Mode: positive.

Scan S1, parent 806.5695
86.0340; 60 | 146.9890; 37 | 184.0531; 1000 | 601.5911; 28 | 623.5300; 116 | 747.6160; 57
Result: Best ion formula, uncertain: C46H81NO8P+. Observed at 1899 s.

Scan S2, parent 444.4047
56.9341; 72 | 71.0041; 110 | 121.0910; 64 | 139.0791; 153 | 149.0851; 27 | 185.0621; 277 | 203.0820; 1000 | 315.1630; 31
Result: Best ion formula, uncertain: C26H54NO4+. A better scan would help confirm this. Some main peaks are unassigned, so the spectrum may be mixed. Observed at 1899 s.

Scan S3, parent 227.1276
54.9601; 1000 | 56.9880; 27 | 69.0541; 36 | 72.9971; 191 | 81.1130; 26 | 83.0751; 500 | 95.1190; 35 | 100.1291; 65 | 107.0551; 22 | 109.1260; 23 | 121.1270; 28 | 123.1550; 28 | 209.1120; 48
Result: Ion formula C12H19O4+; adduct and structure open. A better scan would help confirm this. Some main peaks are unassigned, so the spectrum may be mixed. Observed at 1899 s.

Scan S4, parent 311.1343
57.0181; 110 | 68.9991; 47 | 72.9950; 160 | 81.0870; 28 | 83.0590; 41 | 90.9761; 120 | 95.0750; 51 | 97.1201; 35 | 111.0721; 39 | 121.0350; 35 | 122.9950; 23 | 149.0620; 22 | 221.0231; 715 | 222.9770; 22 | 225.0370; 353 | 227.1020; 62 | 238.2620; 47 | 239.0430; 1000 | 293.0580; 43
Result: Reads as siloxane background ion. A better scan would help confirm this. Estimated probability 0.93. Observed at 1899 s.

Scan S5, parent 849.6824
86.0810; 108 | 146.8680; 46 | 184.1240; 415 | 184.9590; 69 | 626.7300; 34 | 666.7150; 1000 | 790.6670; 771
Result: [M+Na]+ of SM 43:2;O2, C48H95N2O6P. A better scan would help confirm this. Estimated probability 0.91. Observed at 1899 s.

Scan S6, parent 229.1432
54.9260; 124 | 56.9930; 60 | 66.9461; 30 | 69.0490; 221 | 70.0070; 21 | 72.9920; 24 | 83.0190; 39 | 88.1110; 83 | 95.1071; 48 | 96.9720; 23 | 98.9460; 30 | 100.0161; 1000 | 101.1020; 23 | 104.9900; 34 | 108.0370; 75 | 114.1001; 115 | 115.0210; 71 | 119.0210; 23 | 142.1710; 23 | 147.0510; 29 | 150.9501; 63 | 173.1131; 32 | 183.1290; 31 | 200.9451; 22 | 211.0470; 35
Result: Best ion formula, uncertain: C12H21O4+. Estimated probability 0.66. Observed at 1899 s.

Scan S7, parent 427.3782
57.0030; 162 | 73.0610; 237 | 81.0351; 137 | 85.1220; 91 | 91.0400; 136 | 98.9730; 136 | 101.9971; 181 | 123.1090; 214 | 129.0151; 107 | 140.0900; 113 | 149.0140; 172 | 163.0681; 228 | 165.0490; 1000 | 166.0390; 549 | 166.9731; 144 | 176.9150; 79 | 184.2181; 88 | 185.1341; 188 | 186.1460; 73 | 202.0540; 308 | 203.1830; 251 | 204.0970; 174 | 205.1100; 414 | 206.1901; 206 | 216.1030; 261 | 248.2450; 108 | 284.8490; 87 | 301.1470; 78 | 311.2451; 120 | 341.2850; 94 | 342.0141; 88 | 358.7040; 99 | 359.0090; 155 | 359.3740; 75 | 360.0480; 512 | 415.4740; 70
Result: Ion formula C26H51O4+; adduct and structure open. A better scan would help confirm this. Some main peaks are unassigned, so the spectrum may be mixed. Observed at 1899 s.

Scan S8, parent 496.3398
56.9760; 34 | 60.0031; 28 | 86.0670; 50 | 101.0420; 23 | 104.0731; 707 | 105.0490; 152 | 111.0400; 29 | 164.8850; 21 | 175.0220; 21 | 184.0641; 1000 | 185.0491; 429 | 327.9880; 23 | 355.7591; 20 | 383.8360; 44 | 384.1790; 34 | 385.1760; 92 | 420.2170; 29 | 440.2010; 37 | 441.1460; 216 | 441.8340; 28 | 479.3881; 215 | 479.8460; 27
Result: Best ion formula, uncertain: C24H51NO7P+. Some main peaks are unassigned, so the spectrum may be mixed. Observed at 1899 s.

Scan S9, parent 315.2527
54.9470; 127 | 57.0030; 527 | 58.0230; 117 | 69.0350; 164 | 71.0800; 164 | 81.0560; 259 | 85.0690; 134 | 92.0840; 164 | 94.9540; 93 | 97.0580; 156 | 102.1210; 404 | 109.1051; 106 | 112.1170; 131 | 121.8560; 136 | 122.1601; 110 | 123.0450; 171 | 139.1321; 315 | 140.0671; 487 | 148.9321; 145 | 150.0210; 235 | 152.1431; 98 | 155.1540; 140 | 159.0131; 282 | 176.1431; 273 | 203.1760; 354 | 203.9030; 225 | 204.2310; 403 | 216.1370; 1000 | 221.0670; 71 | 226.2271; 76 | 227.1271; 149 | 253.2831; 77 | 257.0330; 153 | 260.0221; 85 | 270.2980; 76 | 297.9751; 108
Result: Best ion formula, uncertain: C18H35O4+. A better scan would help confirm this. Some main peaks are unassigned, so the spectrum may be mixed. Observed at 1899 s.

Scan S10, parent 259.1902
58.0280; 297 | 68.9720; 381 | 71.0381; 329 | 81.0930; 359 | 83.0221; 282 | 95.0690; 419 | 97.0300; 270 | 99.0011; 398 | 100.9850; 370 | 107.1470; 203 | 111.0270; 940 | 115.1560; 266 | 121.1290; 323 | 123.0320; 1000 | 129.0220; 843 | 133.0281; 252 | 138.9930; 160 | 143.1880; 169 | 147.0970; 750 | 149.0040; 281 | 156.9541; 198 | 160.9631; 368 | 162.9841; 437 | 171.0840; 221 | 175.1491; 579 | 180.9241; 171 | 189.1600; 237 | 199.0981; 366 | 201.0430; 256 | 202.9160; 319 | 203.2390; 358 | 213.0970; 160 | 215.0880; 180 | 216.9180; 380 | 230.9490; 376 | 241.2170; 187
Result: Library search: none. No confident formula. Observed at 1900 s.

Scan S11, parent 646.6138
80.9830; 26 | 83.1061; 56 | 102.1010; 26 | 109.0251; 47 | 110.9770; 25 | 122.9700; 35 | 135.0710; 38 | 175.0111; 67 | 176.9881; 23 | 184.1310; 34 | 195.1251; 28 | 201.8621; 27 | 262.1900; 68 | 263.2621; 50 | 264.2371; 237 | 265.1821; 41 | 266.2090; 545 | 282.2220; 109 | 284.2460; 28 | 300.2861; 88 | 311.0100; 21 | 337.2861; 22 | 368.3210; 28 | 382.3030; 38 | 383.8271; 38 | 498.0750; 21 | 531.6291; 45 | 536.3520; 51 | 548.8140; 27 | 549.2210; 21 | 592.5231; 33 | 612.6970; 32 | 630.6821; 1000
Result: Best ion formula, uncertain: C42H80NO3+. A better scan would help confirm this. Some main peaks are unassigned, so the spectrum may be mixed. Observed at 1900 s.

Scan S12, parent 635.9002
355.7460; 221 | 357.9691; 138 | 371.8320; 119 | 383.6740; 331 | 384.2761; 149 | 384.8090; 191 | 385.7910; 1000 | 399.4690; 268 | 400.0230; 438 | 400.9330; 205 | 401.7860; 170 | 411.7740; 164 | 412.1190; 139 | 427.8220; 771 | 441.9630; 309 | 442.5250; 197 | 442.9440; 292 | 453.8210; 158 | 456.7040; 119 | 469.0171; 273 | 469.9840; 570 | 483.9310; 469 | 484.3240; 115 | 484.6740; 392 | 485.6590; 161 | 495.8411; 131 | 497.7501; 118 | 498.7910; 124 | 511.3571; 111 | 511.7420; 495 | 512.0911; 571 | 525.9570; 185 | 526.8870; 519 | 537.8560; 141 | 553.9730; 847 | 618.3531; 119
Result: Reads as inorganic or metal-containing ion. Estimated probability 0.65. Observed at 1900 s.

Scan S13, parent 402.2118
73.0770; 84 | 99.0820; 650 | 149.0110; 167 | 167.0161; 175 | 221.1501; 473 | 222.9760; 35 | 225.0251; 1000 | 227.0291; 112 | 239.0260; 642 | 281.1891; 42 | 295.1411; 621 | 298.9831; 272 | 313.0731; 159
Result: Reads as siloxane background ion. A better scan would help confirm this. Estimated probability 0.93. Observed at 1900 s.

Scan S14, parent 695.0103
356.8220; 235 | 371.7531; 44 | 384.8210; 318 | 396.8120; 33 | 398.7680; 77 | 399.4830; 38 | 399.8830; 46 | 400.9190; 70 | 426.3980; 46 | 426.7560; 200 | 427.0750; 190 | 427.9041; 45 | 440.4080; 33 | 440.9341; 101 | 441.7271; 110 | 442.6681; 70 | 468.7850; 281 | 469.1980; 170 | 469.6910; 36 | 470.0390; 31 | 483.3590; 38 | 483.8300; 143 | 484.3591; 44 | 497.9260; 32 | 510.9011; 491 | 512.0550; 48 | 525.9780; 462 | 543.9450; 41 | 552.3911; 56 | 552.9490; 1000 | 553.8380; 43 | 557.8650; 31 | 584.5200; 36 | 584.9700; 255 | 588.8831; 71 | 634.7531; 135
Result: Reads as inorganic or metal-containing ion. Estimated probability 0.65. Observed at 1900 s.

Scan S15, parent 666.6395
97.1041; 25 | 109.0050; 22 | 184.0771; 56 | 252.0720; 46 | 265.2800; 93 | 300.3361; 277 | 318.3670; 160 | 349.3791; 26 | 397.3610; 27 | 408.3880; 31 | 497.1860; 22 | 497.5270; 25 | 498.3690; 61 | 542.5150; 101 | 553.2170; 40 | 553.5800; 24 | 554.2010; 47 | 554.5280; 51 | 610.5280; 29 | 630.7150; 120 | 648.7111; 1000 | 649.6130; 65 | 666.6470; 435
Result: Best ion formula, uncertain: C42H84NO4+. Some main peaks are unassigned, so the spectrum may be mixed. Observed at 1900 s.

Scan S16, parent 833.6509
86.0841; 74 | 146.9531; 40 | 184.0181; 1000 | 185.1260; 29 | 649.6520; 21 | 650.6420; 269 C42H84NO3+ | 774.5720; 115 C44H82NNaO6P+ (loss of C3H9N)
Result: A weak lead: SM 42:3;O2, C47H91N2O6P, [M+Na]+. Estimated probability 0.55. Observed at 1900 s.

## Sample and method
Sample origin: Homo sapiens
Instrument: Orbitrap Eclipse
Preparation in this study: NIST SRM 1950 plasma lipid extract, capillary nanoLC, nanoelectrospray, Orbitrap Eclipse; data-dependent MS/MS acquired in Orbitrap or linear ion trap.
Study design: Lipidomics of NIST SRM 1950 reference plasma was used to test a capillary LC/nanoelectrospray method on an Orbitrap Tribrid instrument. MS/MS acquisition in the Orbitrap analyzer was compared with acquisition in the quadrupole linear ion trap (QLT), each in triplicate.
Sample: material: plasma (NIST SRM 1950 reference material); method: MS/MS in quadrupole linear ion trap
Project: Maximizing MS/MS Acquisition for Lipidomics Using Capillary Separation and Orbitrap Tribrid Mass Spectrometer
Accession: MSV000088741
